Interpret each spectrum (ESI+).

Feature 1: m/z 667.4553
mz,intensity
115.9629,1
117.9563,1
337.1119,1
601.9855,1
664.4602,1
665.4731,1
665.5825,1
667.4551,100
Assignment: Ion formula probably C34H68O10P+. Observed at 11.0 min.

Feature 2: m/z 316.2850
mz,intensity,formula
69.0694,9,C5H9+
79.0529,9,C6H7+
82.0649,15,C5H8N+
83.0841,7,C6H11+
91.0555,9,C7H7+
93.0688,8,C7H9+
94.0642,9,C6H8N+
95.0852,19,C7H11+
105.0315,36,
107.0833,9,
108.0794,8,C7H10N+
109.0986,14,
120.0794,9,C8H10N+
123.1130,7,
133.1004,8,C10H13+
135.1120,8,
149.0581,69,
150.0608,11,
248.2345,13,
250.2534,62,C17H32N+
251.2560,16,
260.2343,36,
261.2375,7,
262.2551,24,C18H32N+
278.2482,57,
279.2509,8,
280.2637,100,C18H34NO+
281.2644,19,
Assignment: Ion formula probably C18H38NO3+. Observed at 5.1 min.

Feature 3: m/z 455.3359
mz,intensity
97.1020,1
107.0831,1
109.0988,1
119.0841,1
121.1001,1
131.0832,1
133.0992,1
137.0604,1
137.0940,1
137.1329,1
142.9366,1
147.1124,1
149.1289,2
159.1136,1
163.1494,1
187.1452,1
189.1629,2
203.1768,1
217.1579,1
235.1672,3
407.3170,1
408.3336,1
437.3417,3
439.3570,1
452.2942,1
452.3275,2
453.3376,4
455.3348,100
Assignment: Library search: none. No confident formula. Low-mass fragments fit 163.1494 C12H19+, 97.1020 C7H13+. Observed at 8.0 min.

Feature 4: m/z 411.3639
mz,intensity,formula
81.0692,11,C6H9+
95.0849,10,C7H11+
107.0837,6,
109.1005,6,C8H13+
123.1129,7,
125.1315,7,C9H17+
131.0846,9,C10H11+
145.1048,7,
157.0980,12,
159.1130,12,
163.1460,8,
185.1308,6,C14H17+
225.1613,10,
243.2123,6,C18H27+
393.3483,13,C29H45+
411.3629,100,C29H47O+ precursor
Assignment: Ion formula probably C29H47O+. Observed at 7.5 min.
Candidates for C29H46O [M+H]+, with the chance of each: 24-Ecto, CCC(=CCC(C)C1CCC2C3=CC=C4CC(O)CCC4(C)C3CCC21C)C(C)C 4% | C=C(CCC(C)C1CC1C)C1CCC2C3CC=C4CC(O)CCC4(C)C3CCC12C 3% | Cc1cccc2c1CCC1C2CCC2(C)C(C(C)CC(CO)C(C)C(C)C)CCC12 3% | C=C(C(C)C)C1CC1C(C)C1CCC2C3CC=C4CC(O)CCC4(C)C3CCC12C 3% | something else 87%

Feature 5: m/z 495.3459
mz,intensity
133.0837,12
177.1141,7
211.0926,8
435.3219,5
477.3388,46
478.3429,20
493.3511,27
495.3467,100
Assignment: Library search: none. No confident formula. Neutral losses: H2O to 477.3388, C2H4O2 to 435.3219. Observed at 7.4 min.

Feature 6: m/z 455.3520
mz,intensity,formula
189.1624,5,C14H21+
191.1805,8,C14H23+
217.1577,7,C15H21O+
434.3602,6,
453.3484,11,
455.3493,100,C30H47O3+ precursor
Assignment: Ion formula probably C30H47O3+. Observed at 8.7 min.
Candidates, with the chance of each: Triptotriterpenic acid A, CC1(C(=O)O)CC(O)C2(C)CCC3(C)C(=CCC4C5(C)CCC(O)C(C)(C)C5CCC43C)C2C1 as [M+H-H2O]+ 27% | CC1(C)CCC23CCC4(C)C(=CCC5C6(C)CCC(O)C(C)(C)C6CCC54C)C2C1OC3=O as [M+H]+ 6% | something else 67%

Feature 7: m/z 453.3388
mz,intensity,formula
107.0841,7,C8H11+
119.0833,7,
125.0600,7,C7H9O2+
133.1006,6,C10H13+
145.0987,6,
163.1103,16,C11H15O+
173.0933,8,
175.1120,17,C12H15O+
187.1489,9,C14H19+
191.1046,6,
205.1577,76,C14H21O+
206.1607,11,
207.1718,7,
215.1428,26,C15H19O+
216.1467,7,
229.1580,51,C16H21O+
230.1606,11,
231.1749,7,C16H23O+
233.1529,63,C15H21O2+
234.1552,13,
245.2262,6,C18H29+
247.1684,20,C16H23O2+
395.2041,12,
435.3278,44,C30H43O2+
436.3296,16,
437.3345,10,
451.2690,100,
453.3393,75,C30H45O3+ precursor
Assignment: Composition C30H45O3+; not identified further. Observed at 7.4 min.

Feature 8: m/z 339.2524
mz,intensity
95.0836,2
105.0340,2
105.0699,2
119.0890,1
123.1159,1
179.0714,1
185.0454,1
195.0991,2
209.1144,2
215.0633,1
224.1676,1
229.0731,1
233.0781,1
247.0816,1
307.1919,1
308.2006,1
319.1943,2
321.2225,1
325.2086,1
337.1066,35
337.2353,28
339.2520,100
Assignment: Composition C18H36NaO4+; not identified further. This ion alone may not settle the call. Observed at 5.8 min.

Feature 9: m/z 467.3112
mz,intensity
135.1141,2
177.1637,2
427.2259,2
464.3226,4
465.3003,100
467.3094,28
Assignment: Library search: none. Formula candidates: C25H43N2O6+ (83% of fragment height). Observed at 7.2 min.

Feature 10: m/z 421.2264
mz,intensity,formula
95.0842,7,
124.0392,6,
149.1277,4,
253.0875,5,
265.2521,7,C16H34NaO+
321.1649,8,
337.2040,5,C16H33O5S+
341.2681,100,C18H38NaO4+
342.2671,18,
343.2722,6,
349.1664,9,
350.1726,4,
367.1718,4,
384.1487,4,
418.2714,4,
419.1785,4,
419.2652,4,
Assignment: [M+Na]+ of C18H38O7S; a weak lead is 2-[2-(2-dodecoxyethoxy)ethoxy]ethyl hydrogen sulfate, CCCCCCCCCCCCOCCOCCOCCOS(=O)(=O)O or something close to it. Class: Organic sulfuric acids and derivatives. Observed at 6.3 min.
Candidates for C18H38O7S [M+Na]+, with the chance of each: 2-[2-(2-dodecoxyethoxy)ethoxy]ethyl hydrogen sulfate, CCCCCCCCCCCCOCCOCCOCCOS(=O)(=O)O 53% | something else 47%

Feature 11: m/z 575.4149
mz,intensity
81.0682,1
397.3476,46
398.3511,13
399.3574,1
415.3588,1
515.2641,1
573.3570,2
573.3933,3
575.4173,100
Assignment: Ion C29H60NaO9+, likely [M+Na]+ of C29H60O9; structure open. This ion alone may not settle the call. Observed at 7.2 min.

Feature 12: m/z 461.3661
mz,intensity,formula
105.0677,57,
121.0991,25,
133.0975,23,
135.1151,41,C10H15+
145.1000,49,C11H13+
147.1155,47,C11H15+
157.1007,38,C12H13+
159.1160,59,C12H15+
169.1015,26,C13H13+
173.1315,33,C13H17+
183.1130,37,
185.1314,69,C14H17+
187.1525,27,
191.1065,26,C12H15O2+
197.1326,47,C15H17+
199.1455,34,
239.1785,42,C18H23+
243.1396,46,C16H19O2+
257.1550,35,
285.1833,24,
293.1318,30,
379.3379,76,C28H43+
380.3441,33,
425.3399,68,C29H45O2+
443.3421,34,
458.3603,100,
459.2773,56,
459.3494,48,
Assignment: Ion formula probably C29H49O4+. Observed at 7.5 min.

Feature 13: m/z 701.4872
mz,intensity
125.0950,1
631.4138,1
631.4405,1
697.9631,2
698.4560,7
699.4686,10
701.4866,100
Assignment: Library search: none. Formula candidates: C38H69O11+ (87% of fragment height). Observed at 7.6 min.

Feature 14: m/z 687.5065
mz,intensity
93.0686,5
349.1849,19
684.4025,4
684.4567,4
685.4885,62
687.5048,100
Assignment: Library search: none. Formula candidates: C38H71O10+ (78% of fragment height). Observed at 8.2 min.

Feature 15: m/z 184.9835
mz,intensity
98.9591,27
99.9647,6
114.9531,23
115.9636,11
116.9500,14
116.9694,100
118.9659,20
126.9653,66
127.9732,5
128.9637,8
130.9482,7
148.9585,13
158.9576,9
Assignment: Likely inorganic or metal-containing ion. Observed at 10.5 min.

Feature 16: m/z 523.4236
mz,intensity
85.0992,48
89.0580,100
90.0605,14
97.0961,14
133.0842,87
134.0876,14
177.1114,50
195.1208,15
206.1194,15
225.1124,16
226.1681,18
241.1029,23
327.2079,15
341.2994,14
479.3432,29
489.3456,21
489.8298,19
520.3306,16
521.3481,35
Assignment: Composition C28H59O8+; not identified further. This scan alone may not settle the call. Some main peaks are unassigned, so the spectrum may be mixed. Observed at 7.2 min.

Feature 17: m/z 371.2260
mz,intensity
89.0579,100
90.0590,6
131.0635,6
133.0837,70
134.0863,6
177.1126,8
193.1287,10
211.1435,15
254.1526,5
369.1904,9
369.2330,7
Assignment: Ion formula probably C16H35O9+. This ion alone may not settle the call. Some main peaks are unassigned, so the spectrum may be mixed. Observed at 2.9 min.

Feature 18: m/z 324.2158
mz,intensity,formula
97.0629,4,
105.0677,5,
107.0838,8,C8H11+
115.0498,5,
117.0697,4,C9H9+
133.0998,7,C10H13+
135.0419,5,
138.0534,20,C7H8NO2+
141.0240,5,
145.0175,4,
145.0957,8,
146.0666,4,
152.0687,5,
153.0876,4,
163.0759,4,C10H11O2+
187.1092,4,
194.1159,13,C11H16NO2+
195.0804,4,
195.1232,6,
219.0823,10,
265.0865,6,
278.2104,10,C17H28NO2+
306.2056,93,C18H28NO3+
307.2075,18,
324.2158,100,C18H30NO4+ precursor
Assignment: Ion C18H30NO4+, likely [M+H]+ of C18H29NO4; structure open. This scan alone may not settle the call. Observed at 4.1 min.

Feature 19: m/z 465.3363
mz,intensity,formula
95.0854,5,C7H11+
125.0946,4,
133.1002,4,
145.0991,5,
191.1081,4,C12H15O2+
199.1495,4,C15H19+
233.1522,4,
423.3173,4,
431.3217,3,
462.3307,4,
463.3170,10,
465.3346,100,C29H46NaO3+ precursor
Assignment: Ion formula probably C29H46NaO3+. This ion alone may not settle the call. Observed at 7.4 min.

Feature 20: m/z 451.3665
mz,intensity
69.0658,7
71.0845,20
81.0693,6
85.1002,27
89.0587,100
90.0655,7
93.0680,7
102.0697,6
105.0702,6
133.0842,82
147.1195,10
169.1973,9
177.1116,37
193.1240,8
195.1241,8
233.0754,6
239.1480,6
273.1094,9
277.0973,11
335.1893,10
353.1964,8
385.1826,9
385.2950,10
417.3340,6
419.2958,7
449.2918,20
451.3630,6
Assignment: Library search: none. No confident formula. Low-mass fragments fit 169.1973 C12H25+, 89.0587 C4H9O2+, 85.1002 C6H13+, 71.0845 C5H11+. Possible markers: 89.0587 (polyethylene glycol unit). Observed at 6.6 min.

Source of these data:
Sample origin: Homo sapiens
Mass spectrometer: maXis
This injection: treatment: before probiotic supplement; method: C18 RP-UHPLC, positive, Bruker maXis Impact; material: rectal swab; clinical group: pregnant
Data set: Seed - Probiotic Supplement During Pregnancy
